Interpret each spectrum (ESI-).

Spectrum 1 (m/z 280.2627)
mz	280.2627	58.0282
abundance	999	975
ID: Ion formula probably C18H34NO-. Observed at 2.6 min. Energy setting: 35.

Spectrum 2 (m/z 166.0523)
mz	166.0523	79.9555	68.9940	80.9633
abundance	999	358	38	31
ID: Reads as inorganic or metal-containing ion. A better scan would help confirm this. Observed at 2.6 min. Energy setting: 35.

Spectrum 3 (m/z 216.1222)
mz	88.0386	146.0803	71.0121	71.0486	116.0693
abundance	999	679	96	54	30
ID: Composition C10H18NO4-; not identified further. A better scan would help confirm this. Some main peaks are unassigned, so the spectrum may be mixed. Observed at 2.8 min. Energy setting: 35.

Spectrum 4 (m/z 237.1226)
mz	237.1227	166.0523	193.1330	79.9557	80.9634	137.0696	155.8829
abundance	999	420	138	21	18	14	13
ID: Precursor loses CO2 to 193.1330. Ion formula probably C12H17N2O3-. A better scan would help confirm this. Observed at 2.8 min. Energy setting: 35.

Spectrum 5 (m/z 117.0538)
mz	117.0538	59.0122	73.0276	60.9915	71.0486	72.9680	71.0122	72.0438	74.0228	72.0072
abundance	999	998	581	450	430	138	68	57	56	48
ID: Precursor loses CH2O2 to 71.0486, C4H8 to 60.9915. No confident formula. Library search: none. Observed at 2.8 min. Energy setting: 35.

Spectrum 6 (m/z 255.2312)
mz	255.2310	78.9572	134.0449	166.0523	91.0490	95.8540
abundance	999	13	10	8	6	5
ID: Ion formula probably C16H31O2-. Observed at 2.9 min. Energy setting: 35.

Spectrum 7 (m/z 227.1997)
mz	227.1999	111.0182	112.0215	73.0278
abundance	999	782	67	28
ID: Ion formula probably C14H27O2-. Observed at 2.9 min. Energy setting: 35.

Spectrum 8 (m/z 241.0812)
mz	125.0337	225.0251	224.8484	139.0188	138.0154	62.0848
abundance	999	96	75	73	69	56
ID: Tentatively Thymidine, Cc1cn(C2CC(O)C(CO)O2)c(=O)[nH]c1=O (C10H14N2O5, [M-H]-). The spectrum may be mixed. Observed at 2.9 min. Energy setting: 35.
Ranked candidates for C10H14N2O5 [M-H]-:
- Thymidine, Cc1cn(C2CC(O)C(CO)O2)c(=O)[nH]c1=O (0.52)
- not listed (0.48)

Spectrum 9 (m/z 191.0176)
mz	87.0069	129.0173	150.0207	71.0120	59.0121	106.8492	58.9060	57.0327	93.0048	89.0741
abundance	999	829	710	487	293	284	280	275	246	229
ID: Composition C6H7O7-; not identified further. Some main peaks are unassigned, so the spectrum may be mixed. Observed at 2.9 min. Energy setting: 35.

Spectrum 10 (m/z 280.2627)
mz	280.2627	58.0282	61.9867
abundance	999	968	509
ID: Composition C18H34NO-; not identified further. A better scan would help confirm this. Some main peaks are unassigned, so the spectrum may be mixed. Observed at 3.1 min. Energy setting: 35.

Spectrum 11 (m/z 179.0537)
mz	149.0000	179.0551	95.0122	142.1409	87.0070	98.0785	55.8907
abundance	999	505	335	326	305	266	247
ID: Ion formula probably C6H11O6-. A better scan would help confirm this. Some main peaks are unassigned, so the spectrum may be mixed. The spectrum may be mixed. Observed at 3.1 min. Energy setting: 35.

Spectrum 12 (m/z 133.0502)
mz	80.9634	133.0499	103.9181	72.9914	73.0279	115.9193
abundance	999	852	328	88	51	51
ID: Ion formula probably C5H9O4-. Observed at 3.1 min. Energy setting: 35.

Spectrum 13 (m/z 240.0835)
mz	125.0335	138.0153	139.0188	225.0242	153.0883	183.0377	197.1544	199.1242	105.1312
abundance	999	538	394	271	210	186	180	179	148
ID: Composition C9H15NNaO5-; not identified further. Another ion of the same compound would help confirm this. Some main peaks are unassigned, so the spectrum may be mixed. Observed at 3.2 min. Energy setting: 35.

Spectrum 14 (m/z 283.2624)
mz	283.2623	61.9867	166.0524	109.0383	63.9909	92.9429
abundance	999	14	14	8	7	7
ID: Ion formula probably C18H35O2-. Observed at 3.2 min. Energy setting: 35.

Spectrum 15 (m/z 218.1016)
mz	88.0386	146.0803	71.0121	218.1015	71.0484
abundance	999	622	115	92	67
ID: Composition C9H16NO5-; not identified further. Observed at 3.2 min. Energy setting: 35.

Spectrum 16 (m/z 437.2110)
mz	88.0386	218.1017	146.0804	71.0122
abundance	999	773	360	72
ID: Composition C18H33N2O10-; not identified further. Observed at 3.2 min. Energy setting: 35.

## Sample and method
Species: Mus musculus
Acquired on: Thermo Q Exactive Orbitrap
Study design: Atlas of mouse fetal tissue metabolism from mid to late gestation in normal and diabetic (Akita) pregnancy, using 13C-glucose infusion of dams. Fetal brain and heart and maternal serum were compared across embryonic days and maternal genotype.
Treatment: 13C-glucose infusion of dam for 3 hours
Time: embryonic day 12
Health: normal pregnancy (euglycemic)
Material: fetal brain
Genotype: wild type dam
Dataset: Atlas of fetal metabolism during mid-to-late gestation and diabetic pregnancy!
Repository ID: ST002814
